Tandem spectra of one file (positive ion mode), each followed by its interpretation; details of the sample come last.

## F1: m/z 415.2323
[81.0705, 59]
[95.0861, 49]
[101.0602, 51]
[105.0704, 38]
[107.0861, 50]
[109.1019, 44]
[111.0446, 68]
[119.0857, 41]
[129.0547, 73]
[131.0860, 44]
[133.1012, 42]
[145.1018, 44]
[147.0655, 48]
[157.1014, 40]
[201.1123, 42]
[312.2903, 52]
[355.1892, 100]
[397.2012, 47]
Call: C21H35O8+; most likely C21H34O8 as [M+H]+. No structure assigned. tR 484 s.
Peak assignments: 81.0705 C6H9+ | 95.0861 C7H11+ | 101.0602 C5H9O2+ | 105.0704 C8H9+ | 107.0861 C8H11+ | 109.1019 C8H13+ | 111.0446 C6H7O2+ | 119.0857 C9H11+ | 129.0547 C6H9O3+ | 131.0860 C10H11+ | 133.1012 C10H13+ | 145.1018 C11H13+ | 147.0655 C6H11O4+ | 157.1014 C12H13+ | 201.1123 C10H17O4+

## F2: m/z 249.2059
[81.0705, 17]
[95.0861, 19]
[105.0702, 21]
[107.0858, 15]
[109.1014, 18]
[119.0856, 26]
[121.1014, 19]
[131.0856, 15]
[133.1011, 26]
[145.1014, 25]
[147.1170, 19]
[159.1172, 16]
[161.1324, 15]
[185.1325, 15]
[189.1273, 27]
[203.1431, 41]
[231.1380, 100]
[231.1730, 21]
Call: C13H29O4+; most likely C13H28O4 as [M+H]+. No structure assigned. tR 486 s.

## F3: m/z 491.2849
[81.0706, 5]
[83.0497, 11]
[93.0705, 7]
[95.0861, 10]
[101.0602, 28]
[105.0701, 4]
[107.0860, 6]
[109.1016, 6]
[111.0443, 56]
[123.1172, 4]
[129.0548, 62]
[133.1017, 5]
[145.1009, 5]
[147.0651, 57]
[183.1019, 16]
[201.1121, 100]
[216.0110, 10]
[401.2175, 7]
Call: [M+H]+ of C24H42O10; best candidate, uncertain: O=C(CCCCC(=O)OCCCCOC(=O)CCCCC(=O)OCCCCO)OCCCCO. tR 488 s.
Candidates for C24H42O10 [M+H]+, with the chance of each: O=C(CCCCC(=O)OCCCCOC(=O)CCCCC(=O)OCCCCO)OCCCCO: 0.70 | other: 0.30
Peak assignments: 81.0706 C6H9+ | 83.0497 C5H7O+ | 93.0705 C7H9+ | 95.0861 C7H11+ | 101.0602 C5H9O2+ | 105.0701 C8H9+ | 107.0860 C8H11+ | 109.1016 C8H13+ | 111.0443 C6H7O2+ | 123.1172 C9H15+ | 129.0548 C6H9O3+ | 133.1017 C10H13+ | 145.1009 C11H13+ | 147.0651 C6H11O4+ | 183.1019 C10H15O3+ | 201.1121 C10H17O4+ | 401.2175 C20H33O8+ (loss of C4H10O2)

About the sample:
Source given for the study: environmental samples
MS platform: Q Exactive
Preparation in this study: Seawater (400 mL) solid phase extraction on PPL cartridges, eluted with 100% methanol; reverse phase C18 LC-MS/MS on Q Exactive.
Depth (m): 10
Extract: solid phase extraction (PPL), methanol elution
Setting: nearshore
Method: C18 reverse phase, Q Exactive
Material: seawater dissolved organic matter
Title: DOM samples from Aruba 2019
Accession: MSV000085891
